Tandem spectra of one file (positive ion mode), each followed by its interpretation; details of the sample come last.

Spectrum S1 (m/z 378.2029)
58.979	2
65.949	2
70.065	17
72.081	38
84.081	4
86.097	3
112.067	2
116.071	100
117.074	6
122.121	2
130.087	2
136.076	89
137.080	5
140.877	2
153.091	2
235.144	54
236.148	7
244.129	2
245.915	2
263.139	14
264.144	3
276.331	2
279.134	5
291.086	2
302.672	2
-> Tentatively Tyr-Val-Pro, CC(C)C(NC(=O)C(N)Cc1ccc(O)cc1)C(=O)N1CCCC1C(=O)O or a related isomer (C19H27N3O5, [M+H]+). Estimated probability 0.52. Retention 100 s.
Structure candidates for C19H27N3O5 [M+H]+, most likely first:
  Val-Tyr-Pro, CC(C)C(N)C(=O)NC(Cc1ccc(O)cc1)C(=O)N1CCCC1C(=O)O, p=27%
  Tyr-Val-Pro, CC(C)C(NC(=O)C(N)Cc1ccc(O)cc1)C(=O)N1CCCC1C(=O)O, p=20%
  other, p=53%
Peaks:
  70.065 = C4H8N+
  72.081 = C4H10N+
  84.081 = C5H10N+
  116.071 = C5H10NO2+
  136.076 = C8H10NO+
  235.144 = C13H19N2O2+
  263.139 = C14H19N2O3+
  279.134 = C14H19N2O4+ loss of C5H9NO

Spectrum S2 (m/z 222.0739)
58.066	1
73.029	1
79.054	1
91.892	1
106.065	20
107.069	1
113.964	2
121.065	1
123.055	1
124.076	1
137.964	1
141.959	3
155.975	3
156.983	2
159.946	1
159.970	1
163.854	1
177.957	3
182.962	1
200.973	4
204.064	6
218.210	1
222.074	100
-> Best ion formula, uncertain: C9H13NNaO4+. Another ion of the same compound would help confirm this. Estimated probability 0.85. Retention 101 s.
Peaks:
  73.029 = C3H5O2+
  79.054 = C6H7+
  106.065 = C7H8N+
  204.064 = C9H11NNaO3+ loss of H2O
  222.074 = precursor

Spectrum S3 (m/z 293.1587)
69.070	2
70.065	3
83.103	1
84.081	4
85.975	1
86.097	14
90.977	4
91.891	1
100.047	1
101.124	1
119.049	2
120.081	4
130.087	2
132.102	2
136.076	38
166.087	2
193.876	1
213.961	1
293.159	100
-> Low-mass fragments fit 136.076 C8H10NO+, 130.087 C6H12NO2+, 120.081 C8H10N+, 86.097 C5H12N+, 84.081 C5H10N+, 70.065 C4H8N+. No confident formula. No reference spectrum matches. Retention 92 s.

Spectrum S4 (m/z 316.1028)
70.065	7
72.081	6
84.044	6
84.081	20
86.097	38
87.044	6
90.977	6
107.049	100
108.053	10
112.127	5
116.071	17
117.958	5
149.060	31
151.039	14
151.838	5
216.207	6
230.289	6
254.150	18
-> Candidate ion formulas, none certain: C13H18NO8+ (67% of fragment height). If C13H18NO8+: fragment formulas: 151.039 C8H7O3+, 149.060 C9H9O2+, 116.071 C5H10NO2+, 107.049 C7H7O+, 87.044 C4H7O2+, 86.097 C5H12N+, 84.081 C5H10N+, 84.044 C4H6NO+, 72.081 C4H10N+, 70.065 C4H8N+. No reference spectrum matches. Retention 108 s.

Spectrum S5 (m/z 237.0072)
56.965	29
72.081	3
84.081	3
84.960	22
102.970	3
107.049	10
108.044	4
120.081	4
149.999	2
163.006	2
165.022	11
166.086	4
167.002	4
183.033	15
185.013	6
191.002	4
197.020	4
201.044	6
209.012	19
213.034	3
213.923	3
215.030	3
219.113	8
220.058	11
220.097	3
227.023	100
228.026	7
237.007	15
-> Probably not a sample metabolite as such: calcium adduct ion, CaC9H9O5+. Estimated probability 0.63. Retention 112 s.

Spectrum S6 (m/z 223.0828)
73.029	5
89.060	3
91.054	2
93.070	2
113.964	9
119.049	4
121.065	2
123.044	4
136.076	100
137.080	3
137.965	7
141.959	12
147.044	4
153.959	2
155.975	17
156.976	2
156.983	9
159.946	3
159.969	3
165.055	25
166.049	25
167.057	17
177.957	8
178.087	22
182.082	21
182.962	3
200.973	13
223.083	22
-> Best ion formula, uncertain: C9H11N4O3+. Estimated probability 0.70. Retention 78 s.
Structure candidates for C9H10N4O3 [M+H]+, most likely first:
  CCC(=O)C1=Nc2c(O)nc(O)nc2NC1 (in silico), p=15%
  3-methyl-7-(2-oxopropyl)purine-2,6-dione, CC(=O)Cn1cnc2c1c(=O)[nH]c(=O)n2C, p=7%
  other, p=78%
Peaks:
  73.029 = C3H5O2+
  136.076 = C8H10NO+ loss of CHN3O2
  166.049 = C6H6N4O2+•
  167.057 = C6H7N4O2+ loss of C3H4O
  223.083 = precursor

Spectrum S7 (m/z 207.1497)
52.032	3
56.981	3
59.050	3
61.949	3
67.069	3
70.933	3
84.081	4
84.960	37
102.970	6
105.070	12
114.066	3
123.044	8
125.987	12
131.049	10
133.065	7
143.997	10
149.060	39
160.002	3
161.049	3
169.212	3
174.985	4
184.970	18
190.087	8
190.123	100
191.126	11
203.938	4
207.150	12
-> Composition C12H19N2O+; not identified further. A better scan would help confirm this. Retention 103 s.

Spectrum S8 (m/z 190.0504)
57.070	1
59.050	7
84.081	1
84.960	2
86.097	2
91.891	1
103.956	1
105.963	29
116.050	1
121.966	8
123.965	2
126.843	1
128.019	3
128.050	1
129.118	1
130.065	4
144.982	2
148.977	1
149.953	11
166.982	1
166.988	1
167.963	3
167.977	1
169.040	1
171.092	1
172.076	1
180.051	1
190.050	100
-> Low-mass fragments fit 130.065 C9H8N+, 128.050 C9H6N+. No confident formula. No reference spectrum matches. Retention 80 s.

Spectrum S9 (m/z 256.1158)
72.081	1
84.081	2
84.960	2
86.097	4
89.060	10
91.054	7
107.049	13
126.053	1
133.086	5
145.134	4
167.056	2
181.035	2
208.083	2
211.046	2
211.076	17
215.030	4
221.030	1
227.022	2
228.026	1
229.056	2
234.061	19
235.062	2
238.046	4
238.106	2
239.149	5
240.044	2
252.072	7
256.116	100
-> Composition C10H19NNaO5+; not identified further. Another ion of the same compound would help confirm this. Retention 112 s.

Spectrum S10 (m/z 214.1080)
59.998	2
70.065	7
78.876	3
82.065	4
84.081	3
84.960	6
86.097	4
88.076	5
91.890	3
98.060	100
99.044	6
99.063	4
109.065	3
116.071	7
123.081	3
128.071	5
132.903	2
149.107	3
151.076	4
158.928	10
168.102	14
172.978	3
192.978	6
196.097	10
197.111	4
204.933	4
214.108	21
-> Likely formula C10H15NO4 ([M+H]+, ion C10H16NO4+). Class: Carboxylic acids and derivatives. Estimated probability 0.74. Retention 77 s.
Peaks:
  70.065 = C4H8N+
  82.065 = C5H8N+
  86.097 = C5H12N+
  88.076 = C4H10NO+
  98.060 = C5H8NO+
  99.044 = C5H7O2+
  116.071 = C5H10NO2+ loss of C5H6O2
  128.071 = C6H10NO2+ loss of C4H6O2
  151.076 = C9H11O2+ loss of CH5NO2
  168.102 = C9H14NO2+ loss of CH2O2
  196.097 = C10H14NO3+ loss of H2O
  214.108 = precursor

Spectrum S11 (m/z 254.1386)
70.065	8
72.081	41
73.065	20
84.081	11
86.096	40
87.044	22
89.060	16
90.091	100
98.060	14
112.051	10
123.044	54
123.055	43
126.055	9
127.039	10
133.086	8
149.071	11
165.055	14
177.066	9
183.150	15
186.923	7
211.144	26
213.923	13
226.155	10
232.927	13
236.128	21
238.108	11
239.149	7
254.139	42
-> Best ion formula, uncertain: C13H20NO4+. Estimated probability 0.55. Retention 90 s.
Peaks:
  70.065 = C4H8N+
  72.081 = C4H10N+
  73.065 = C4H9O+
  84.081 = C5H10N+
  86.096 = C5H12N+
  87.044 = C4H7O2+
  89.060 = C4H9O2+
  90.091 = C4H12NO+
  98.060 = C5H8NO+
  123.044 = C7H7O2+
  126.055 = C6H8NO2+
  127.039 = C6H7O3+
  133.086 = C6H13O3+
  165.055 = C9H9O3+ loss of C4H11NO
  236.128 = C13H18NO3+ loss of H2O
  238.108 = C12H16NO4+ loss of CH4
  254.139 = precursor

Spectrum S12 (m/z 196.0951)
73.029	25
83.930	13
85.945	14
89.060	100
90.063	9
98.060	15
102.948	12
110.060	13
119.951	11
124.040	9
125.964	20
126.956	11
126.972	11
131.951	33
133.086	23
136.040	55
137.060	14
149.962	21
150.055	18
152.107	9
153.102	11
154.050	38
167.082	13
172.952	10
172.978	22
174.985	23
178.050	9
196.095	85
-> Composition C8H15NNaO3+; not identified further. Another ion of the same compound would help confirm this. Some main peaks are unassigned, so the spectrum may be mixed. Retention 89 s.

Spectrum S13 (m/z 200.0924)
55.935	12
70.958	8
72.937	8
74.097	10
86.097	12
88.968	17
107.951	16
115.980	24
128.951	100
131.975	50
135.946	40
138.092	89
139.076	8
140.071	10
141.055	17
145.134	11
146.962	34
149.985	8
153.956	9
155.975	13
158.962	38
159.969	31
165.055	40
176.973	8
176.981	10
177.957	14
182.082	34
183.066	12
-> Best ion formula, uncertain: C9H14NO4+. The call may need more than this one scan. Some main peaks are unassigned, so the spectrum may be mixed. Retention 108 s.

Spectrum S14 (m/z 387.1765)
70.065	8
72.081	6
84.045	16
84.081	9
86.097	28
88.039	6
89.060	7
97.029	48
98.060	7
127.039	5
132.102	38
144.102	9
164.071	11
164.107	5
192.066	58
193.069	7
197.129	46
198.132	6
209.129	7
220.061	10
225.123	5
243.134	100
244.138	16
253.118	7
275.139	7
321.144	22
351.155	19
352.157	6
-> Best ion formula, uncertain: C17H27N2O8+. Estimated probability 0.64. Retention 97 s.
Peaks:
  70.065 = C4H8N+
  72.081 = C4H10N+
  84.045 = C4H6NO+
  84.081 = C5H10N+
  86.097 = C5H12N+
  88.039 = C3H6NO2+
  89.060 = C4H9O2+
  97.029 = C5H5O2+
  98.060 = C5H8NO+
  127.039 = C6H7O3+
  132.102 = C6H14NO2+
  144.102 = C7H14NO2+
  164.071 = C9H10NO2+
  164.107 = C10H14NO+
  192.066 = C10H10NO3+
  197.129 = C10H17N2O2+
  209.129 = C11H17N2O2+
  225.123 = C11H17N2O3+
  243.134 = C11H19N2O4+
  253.118 = C12H17N2O4+
  275.139 = C15H19N2O3+
  321.144 = C16H21N2O5+ loss of CH6O3
  351.155 = C17H23N2O6+ loss of 2 H2O

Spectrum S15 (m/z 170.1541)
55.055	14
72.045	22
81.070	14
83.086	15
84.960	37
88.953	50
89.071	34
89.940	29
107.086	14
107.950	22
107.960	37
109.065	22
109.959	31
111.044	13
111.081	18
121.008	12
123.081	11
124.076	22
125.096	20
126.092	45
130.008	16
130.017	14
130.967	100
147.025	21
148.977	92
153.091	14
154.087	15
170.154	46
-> Likely formula C10H19NO ([M+H]+, ion C10H20NO+). Some main peaks are unassigned, so the spectrum may be mixed. Retention 99 s.

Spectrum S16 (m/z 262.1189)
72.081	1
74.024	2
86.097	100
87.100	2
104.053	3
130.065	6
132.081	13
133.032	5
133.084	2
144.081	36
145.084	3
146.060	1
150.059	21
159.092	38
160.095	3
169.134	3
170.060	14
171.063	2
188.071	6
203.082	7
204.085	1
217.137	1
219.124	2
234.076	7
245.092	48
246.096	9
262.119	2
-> [M+H]+ of C13H15N3O3; probably Trp-gly, NC(Cc1c[nH]c2ccccc12)C(=O)NCC(=O)O or a near isomer. Estimated probability 0.76. Retention 77 s.
Structure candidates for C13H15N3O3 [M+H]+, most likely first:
  Trp-gly, NC(Cc1c[nH]c2ccccc12)C(=O)NCC(=O)O, p=76%
  other, p=24%
Peaks:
  86.097 = C5H12N+
  130.065 = C9H8N+
  132.081 = C9H10N+
  144.081 = C10H10N+
  159.092 = C10H11N2+
  170.060 = C11H8NO+ loss of C2H8N2O2
  188.071 = C11H10NO2+ loss of C2H6N2O
  203.082 = C11H11N2O2+ loss of C2H5NO
  245.092 = C13H13N2O3+ loss of NH3
  262.119 = precursor

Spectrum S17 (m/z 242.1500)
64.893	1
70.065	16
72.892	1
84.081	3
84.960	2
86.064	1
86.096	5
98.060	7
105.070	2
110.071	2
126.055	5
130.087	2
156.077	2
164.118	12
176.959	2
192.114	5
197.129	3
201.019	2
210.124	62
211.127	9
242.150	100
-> Likely formula C11H19N3O3 ([M+H]+, ion C11H20N3O3+). Estimated probability 0.70. Retention 98 s.
Peaks:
  70.065 = C4H8N+
  84.081 = C5H10N+
  86.096 = C5H12N+
  98.060 = C5H8NO+
  105.070 = C8H9+
  126.055 = C6H8NO2+
  164.118 = C9H14N3+ loss of C2H6O3
  192.114 = C10H14N3O+ loss of CH6O2
  197.129 = C10H17N2O2+ loss of CH3NO
  210.124 = C10H16N3O2+ loss of CH4O
  242.150 = precursor

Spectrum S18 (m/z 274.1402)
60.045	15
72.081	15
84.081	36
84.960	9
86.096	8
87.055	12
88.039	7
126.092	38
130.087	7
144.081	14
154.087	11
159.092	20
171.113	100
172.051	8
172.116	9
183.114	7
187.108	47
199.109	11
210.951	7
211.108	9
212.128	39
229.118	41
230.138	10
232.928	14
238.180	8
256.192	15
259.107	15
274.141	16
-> Likely formula C11H19N3O5 ([M+H]+, ion C11H20N3O5+). Estimated probability 0.80. Retention 79 s.
Peaks:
  60.045 = C2H6NO+
  72.081 = C4H10N+
  84.081 = C5H10N+
  86.096 = C5H12N+
  87.055 = C3H7N2O+
  88.039 = C3H6NO2+
  126.092 = C7H12NO+
  130.087 = C6H12NO2+
  144.081 = C10H10N+
  154.087 = C8H12NO2+
  159.092 = C10H11N2+
  171.113 = C8H15N2O2+
  172.051 = C9H6N3O+
  183.114 = C9H15N2O2+ loss of C2H5NO3
  187.108 = C8H15N2O3+ loss of C3H5NO2
  199.109 = C9H15N2O3+ loss of C2H5NO2
  211.108 = C10H15N2O3+ loss of CH5NO2
  229.118 = C10H17N2O4+ loss of CH3NO
  274.141 = precursor

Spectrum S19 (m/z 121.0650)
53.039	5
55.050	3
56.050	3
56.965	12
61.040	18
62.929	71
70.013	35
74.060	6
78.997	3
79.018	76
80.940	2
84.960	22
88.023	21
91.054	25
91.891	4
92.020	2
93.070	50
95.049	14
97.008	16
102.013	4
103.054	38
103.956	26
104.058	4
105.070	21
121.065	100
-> Composition C8H9O+; not identified further. Retention 88 s.

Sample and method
Organism: Homo sapiens
Instrument: Q Exactive
Study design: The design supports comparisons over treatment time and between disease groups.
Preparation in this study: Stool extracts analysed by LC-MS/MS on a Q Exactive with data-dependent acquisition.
Run details: material: feces; clinical group: Crohn's disease; time: week 2
Study: Untargeted Metabolomics Samples UCSD
MassIVE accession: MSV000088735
